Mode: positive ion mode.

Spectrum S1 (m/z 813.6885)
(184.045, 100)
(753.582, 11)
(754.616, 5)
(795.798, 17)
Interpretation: Ion formula probably C47H94N2O6P+. Likely class: Sphingolipids. Eluted at 1411 s.
Peak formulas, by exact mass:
  m/z 754.616 C44H85NO6P+

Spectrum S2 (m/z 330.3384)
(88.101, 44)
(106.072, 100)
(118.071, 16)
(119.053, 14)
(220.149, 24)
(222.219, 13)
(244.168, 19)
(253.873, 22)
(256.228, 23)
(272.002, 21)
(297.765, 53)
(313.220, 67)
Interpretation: Composition C20H44NO2+; not identified further. Much of the strong signal is not assigned to this ion. Eluted at 1392 s.

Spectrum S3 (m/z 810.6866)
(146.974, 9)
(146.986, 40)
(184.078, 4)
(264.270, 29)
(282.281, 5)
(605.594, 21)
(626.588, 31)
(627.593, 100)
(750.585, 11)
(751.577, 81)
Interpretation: Ion formula probably C48H92NO8+. Eluted at 1419 s.

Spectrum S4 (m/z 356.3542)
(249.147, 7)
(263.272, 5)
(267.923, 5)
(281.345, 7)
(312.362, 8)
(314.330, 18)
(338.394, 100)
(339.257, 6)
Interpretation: Composition C22H46NO2+; not identified further. Much of the strong signal is not assigned to this ion. Eluted at 1398 s.

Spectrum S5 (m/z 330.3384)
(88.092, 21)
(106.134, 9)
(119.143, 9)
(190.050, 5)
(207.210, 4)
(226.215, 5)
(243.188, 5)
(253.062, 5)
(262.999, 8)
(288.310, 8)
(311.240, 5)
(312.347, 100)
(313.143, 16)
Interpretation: Ion formula probably C20H44NO2+. Much of the strong signal is not assigned to this ion. Eluted at 1417 s.

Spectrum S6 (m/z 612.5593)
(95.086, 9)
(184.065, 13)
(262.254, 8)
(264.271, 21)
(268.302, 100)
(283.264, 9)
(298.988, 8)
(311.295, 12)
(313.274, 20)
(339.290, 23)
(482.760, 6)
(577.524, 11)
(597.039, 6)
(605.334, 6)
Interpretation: Composition C37H74NO5+; not identified further. Likely class: Glycerolipids. This scan alone may not settle the call. Eluted at 1407 s.
Peak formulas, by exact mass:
  m/z 95.086 C7H11+
  m/z 262.254 C18H32N+
  m/z 264.271 C18H34N+
  m/z 268.302 C18H38N+
  m/z 311.295 C20H39O2+
  m/z 577.524 C37H69O4+

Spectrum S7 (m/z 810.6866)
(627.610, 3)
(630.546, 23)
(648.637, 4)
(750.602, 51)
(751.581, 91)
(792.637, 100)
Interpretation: Ion formula probably C48H92NO8+. This scan alone may not settle the call. Much of the strong signal is not assigned to this ion. Eluted at 1419 s.

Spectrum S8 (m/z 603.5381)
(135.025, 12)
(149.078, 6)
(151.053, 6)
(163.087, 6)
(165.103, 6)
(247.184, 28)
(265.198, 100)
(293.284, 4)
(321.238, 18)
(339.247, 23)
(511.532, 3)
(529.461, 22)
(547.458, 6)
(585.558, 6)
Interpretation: Ion formula probably C39H71O4+. Much of the strong signal is not assigned to this ion. Eluted at 1416 s.

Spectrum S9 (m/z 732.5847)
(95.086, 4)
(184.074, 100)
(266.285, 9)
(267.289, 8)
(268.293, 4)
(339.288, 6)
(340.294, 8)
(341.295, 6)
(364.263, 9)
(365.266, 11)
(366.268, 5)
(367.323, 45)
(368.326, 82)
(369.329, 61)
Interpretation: Ion formula probably C41H81NO7P+. The selected precursor is its M+2 isotope peak. Eluted at 1388 s.

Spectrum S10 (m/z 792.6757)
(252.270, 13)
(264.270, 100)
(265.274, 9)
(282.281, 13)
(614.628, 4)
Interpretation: Likely the lipid HexCer 42:2;O2 (C48H91NO8, [M+H-H2O]+). Eluted at 1419 s.
Peak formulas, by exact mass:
  m/z 252.270 C17H34N+
  m/z 264.270 C18H34N+
  m/z 282.281 C18H36NO+

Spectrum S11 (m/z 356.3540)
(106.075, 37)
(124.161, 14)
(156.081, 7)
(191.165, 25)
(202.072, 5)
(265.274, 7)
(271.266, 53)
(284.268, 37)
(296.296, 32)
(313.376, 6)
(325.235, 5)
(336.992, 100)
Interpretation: Composition C22H46NO2+; not identified further. Much of the strong signal is not assigned to this ion. Eluted at 1388 s.

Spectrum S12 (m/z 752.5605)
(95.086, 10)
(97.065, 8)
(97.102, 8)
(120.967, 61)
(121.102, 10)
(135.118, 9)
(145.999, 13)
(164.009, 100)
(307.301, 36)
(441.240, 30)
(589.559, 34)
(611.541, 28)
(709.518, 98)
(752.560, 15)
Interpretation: Ion C41H80NNaO7P+, likely [M+Na]+ of C41H80NO7P; structure open. Likely class: Glycerophospholipids. This scan alone may not settle the call. Eluted at 1396 s.
Peak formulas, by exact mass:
  m/z 95.086 C7H11+
  m/z 97.065 C6H9O+
  m/z 97.102 C7H13+
  m/z 121.102 C9H13+
  m/z 135.118 C10H15+
  m/z 145.999 C2H6NNaO3P+
  m/z 164.009 C2H8NNaO4P+
  m/z 307.301 C21H39O+
  m/z 441.240 C21H39NaO6P+
  m/z 589.559 C39H73O3+
  m/z 611.541 C39H72NaO3+
  m/z 709.518 C39H75NaO7P+
  m/z 752.560 C41H80NNaO7P+ precursor

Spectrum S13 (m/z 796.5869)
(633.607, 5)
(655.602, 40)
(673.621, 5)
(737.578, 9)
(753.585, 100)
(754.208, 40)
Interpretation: Ion formula probably C43H84NNaO8P+. This scan alone may not settle the call. Much of the strong signal is not assigned to this ion. Eluted at 1418 s.

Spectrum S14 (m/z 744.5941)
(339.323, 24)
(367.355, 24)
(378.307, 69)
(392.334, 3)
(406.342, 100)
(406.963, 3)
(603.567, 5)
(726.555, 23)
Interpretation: Ion formula probably C42H83NO7P+. This scan alone may not settle the call. Eluted at 1411 s.

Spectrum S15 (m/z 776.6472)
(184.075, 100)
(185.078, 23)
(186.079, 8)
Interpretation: Likely the lipid PC O-36:1 (C44H88NO7P, [M+H]+). The selected precursor is its M+2 isotope peak. Eluted at 1389 s.

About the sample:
Source: Homo sapiens
Mass spectrometer: LTQ Orbitrap Velos
Preparation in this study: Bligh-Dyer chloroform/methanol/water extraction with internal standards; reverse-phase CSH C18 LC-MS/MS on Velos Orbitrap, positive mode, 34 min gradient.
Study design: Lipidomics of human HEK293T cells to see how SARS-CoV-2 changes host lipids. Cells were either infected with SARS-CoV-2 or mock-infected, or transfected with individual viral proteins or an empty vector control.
Time: 48 h
Treatment: viral protein E plasmid
Material: cells
Strain: HEK293T
Study: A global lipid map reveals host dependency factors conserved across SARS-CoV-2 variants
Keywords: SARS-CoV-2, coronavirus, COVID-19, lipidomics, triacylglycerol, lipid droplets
